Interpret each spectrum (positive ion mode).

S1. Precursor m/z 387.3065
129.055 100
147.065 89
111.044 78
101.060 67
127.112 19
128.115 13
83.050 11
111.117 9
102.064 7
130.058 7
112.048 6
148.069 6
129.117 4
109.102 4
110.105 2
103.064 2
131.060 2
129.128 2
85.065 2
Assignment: Small ions: 129.055 C6H9O3+, 127.112 C8H15O+, 111.117 C8H15+, 111.044 C6H7O2+, 101.060 C5H9O2+, 83.050 C5H7O+. Eluted at 6.3 min.

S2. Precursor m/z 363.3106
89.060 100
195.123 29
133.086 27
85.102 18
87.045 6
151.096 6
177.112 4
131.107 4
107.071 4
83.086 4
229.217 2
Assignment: [M+H]+ of C20H42O5; a weak lead is 3,6,9,12-Tetraoxatetracosan-1-ol, CCCCCCCCCCCCOCCOCCOCCOCCO or something close to it. Likely class: Organooxygen compounds. Eluted at 6.2 min.
Possible structures for C20H42O5 [M+H]+ (probability): 3,6,9,12-Tetraoxatetracosan-1-ol, CCCCCCCCCCCCOCCOCCOCCOCCO, p=0.30 | 2-[2-[2-[2-(3-methylundecoxy)ethoxy]ethoxy]ethoxy]ethanol, CCCCCCCCC(C)CCOCCOCCOCCOCCO, p=0.03 | not listed, p=0.67
Peaks: 85.102: C6H13+ | 87.045: C4H7O2+ | 107.071: C4H11O3+ | 131.107: C7H15O2+ | 151.096: C6H15O4+ | 195.123: C8H19O5+

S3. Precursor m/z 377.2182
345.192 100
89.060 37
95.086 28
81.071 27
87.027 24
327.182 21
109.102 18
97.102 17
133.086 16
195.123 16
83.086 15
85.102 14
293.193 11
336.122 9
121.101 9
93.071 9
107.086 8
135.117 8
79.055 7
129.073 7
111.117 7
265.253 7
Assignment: Tentative composition C18H33O8+. Eluted at 6.2 min.
Peaks: 79.055: C6H7+ | 81.071: C6H9+ | 83.086: C6H11+ | 85.102: C6H13+ | 89.060: C4H9O2+ | 93.071: C7H9+ | 95.086: C7H11+ | 97.102: C7H13+ | 107.086: C8H11+ | 109.102: C8H13+ | 111.117: C8H15+ | 121.101: C9H13+ | 133.086: C6H13O3+ | 135.117: C10H15+ | 195.123: C8H19O5+ | 327.182: C17H27O6+ (loss of CH6O2) | 345.192: C17H29O7+ (loss of CH4O)

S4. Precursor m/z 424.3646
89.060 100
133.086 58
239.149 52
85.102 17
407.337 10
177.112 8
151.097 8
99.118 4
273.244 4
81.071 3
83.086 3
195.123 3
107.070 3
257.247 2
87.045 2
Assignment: Likely Laureth-5, CCCCCCCCCCCCOCCOCCOCCOCCOCCO or a close isomer (C22H46O6, [M+NH4]+). Likely class: Organooxygen compounds. Eluted at 6.3 min.
Possible structures for C22H46O6 [M+NH4]+ (probability): Laureth-5, CCCCCCCCCCCCOCCOCCOCCOCCOCCO, p=0.81 | not listed, p=0.19
Peaks: 85.102: C6H13+ | 151.097: C6H15O4+ | 239.149: C10H23O6+ | 407.337: C22H47O6+ (loss of NH3)

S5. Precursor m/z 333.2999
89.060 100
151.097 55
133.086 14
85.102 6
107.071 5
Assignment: [M+H]+ of C19H40O4; a weak lead is 2-[2-(2-tridecoxyethoxy)ethoxy]ethanol, CCCCCCCCCCCCCOCCOCCOCCO or something close to it. Likely class: Organooxygen compounds. Eluted at 6.3 min.
Possible structures for C19H40O4 [M+H]+ (probability): 2-[2-(2-tridecoxyethoxy)ethoxy]ethanol, CCCCCCCCCCCCCOCCOCCOCCO, p=0.70 | not listed, p=0.30
Peaks: 85.102: C6H13+ | 107.071: C4H11O3+ | 151.097: C6H15O4+

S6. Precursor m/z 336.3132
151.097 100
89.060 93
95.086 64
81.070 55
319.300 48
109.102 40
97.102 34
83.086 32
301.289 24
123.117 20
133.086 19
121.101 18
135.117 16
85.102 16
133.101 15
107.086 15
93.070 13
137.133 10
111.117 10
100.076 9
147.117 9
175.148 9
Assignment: Small ions: 135.117 C10H15+, 133.101 C10H13+, 133.086 C6H13O3+, 123.117 C9H15+, 121.101 C9H13+, 111.117 C8H15+, 109.102 C8H13+, 107.086 C8H11+, 100.076 C5H10NO+, 97.102 C7H13+, 95.086 C7H11+, 93.070 C7H9+, 89.060 C4H9O2+, 85.102 C6H13+, 83.086 C6H11+, 81.070 C6H9+. Eluted at 6.3 min.

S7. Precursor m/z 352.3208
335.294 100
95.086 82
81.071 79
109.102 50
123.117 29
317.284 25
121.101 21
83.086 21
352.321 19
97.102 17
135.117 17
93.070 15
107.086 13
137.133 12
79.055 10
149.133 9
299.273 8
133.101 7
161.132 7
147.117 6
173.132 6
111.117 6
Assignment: A weak lead: FA 22:3, C22H38O2, [M+NH4]+. Eluted at 6.3 min.
Peaks: 79.055: C6H7+ | 81.071: C6H9+ | 83.086: C6H11+ | 93.070: C7H9+ | 95.086: C7H11+ | 97.102: C7H13+ | 107.086: C8H11+ | 109.102: C8H13+ | 111.117: C8H15+ | 121.101: C9H13+ | 123.117: C9H15+ | 133.101: C10H13+ | 135.117: C10H15+ | 137.133: C10H17+ | 147.117: C11H15+ | 149.133: C11H17+ | 161.132: C12H17+ | 173.132: C13H17+ | 299.273: C22H35+ (loss of 2 H2O + NH3) | 317.284: C22H37O+ (loss of H2O + NH3) | 335.294: C22H39O2+ (loss of NH3) | 352.321: precursor

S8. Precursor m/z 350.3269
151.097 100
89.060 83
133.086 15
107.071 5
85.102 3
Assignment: [M+NH4]+ of C19H40O4; a weak lead is 2-[2-(2-tridecoxyethoxy)ethoxy]ethanol, CCCCCCCCCCCCCOCCOCCOCCO or something close to it. Likely class: Organooxygen compounds. Eluted at 6.3 min.
Possible structures for C19H40O4 [M+NH4]+ (probability): 2-[2-(2-tridecoxyethoxy)ethoxy]ethanol, CCCCCCCCCCCCCOCCOCCOCCO, p=0.50 | 2-[2-(2-tridecan-2-yloxyethoxy)ethoxy]ethanol, CCCCCCCCCCCC(C)OCCOCCOCCO, p=0.09 | not listed, p=0.41
Peaks: 107.071: C4H11O3+ | 151.097: C6H15O4+

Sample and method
Acquired on: Q Exactive
Preparation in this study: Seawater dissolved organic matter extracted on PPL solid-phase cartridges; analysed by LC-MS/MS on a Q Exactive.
Sample: run type: pooled QC
Title: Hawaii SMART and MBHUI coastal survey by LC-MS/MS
